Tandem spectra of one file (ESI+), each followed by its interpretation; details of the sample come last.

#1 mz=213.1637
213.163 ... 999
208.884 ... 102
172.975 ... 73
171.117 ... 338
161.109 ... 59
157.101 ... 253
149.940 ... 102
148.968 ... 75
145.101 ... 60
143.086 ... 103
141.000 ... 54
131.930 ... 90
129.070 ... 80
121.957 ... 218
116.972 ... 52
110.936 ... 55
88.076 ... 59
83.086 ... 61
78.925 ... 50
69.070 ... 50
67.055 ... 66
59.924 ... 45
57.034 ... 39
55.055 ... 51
Ion formula probably C16H21+. It comes off at 6.6 min.

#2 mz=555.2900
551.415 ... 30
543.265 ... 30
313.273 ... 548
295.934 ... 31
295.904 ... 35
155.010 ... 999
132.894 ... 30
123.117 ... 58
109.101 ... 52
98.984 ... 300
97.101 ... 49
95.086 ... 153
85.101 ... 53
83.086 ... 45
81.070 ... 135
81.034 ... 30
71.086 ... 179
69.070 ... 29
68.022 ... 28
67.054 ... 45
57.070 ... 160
Likely the lipid LPI 16:0 (C25H49O12P, [M+H-H2O]+). It comes off at 6.4 min.
Peak formulas, by exact mass: m/z 313.273 C19H37O3+ | m/z 155.010 C3H8O5P+ | m/z 123.117 C9H15+ | m/z 109.101 C8H13+ | m/z 98.984 H4O4P+ | m/z 97.101 C7H13+ | m/z 95.086 C7H11+ | m/z 85.101 C6H13+ | m/z 83.086 C6H11+ | m/z 81.070 C6H9+ | m/z 71.086 C5H11+ | m/z 67.054 C5H7+ | m/z 57.070 C4H9+

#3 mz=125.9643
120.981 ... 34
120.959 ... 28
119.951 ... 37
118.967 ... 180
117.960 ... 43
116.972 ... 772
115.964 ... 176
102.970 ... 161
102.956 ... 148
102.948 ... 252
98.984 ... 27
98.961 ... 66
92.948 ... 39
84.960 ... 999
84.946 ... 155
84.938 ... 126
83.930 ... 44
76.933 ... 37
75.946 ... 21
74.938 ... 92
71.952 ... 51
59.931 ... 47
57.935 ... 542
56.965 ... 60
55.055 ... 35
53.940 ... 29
Likely inorganic or metal-containing ion. It comes off at 6.4 min.

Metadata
Organism or sample type: Mus musculus
Acquired on: Q Exactive
Study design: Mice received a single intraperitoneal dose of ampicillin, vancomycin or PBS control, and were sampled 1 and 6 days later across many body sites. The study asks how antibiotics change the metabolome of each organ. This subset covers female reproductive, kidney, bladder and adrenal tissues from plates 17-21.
Material: uterus
Extract: methanol-water (1:1)
Method: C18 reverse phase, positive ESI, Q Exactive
Sex: female
Project: ABX 3D Mouse Plates 17-21
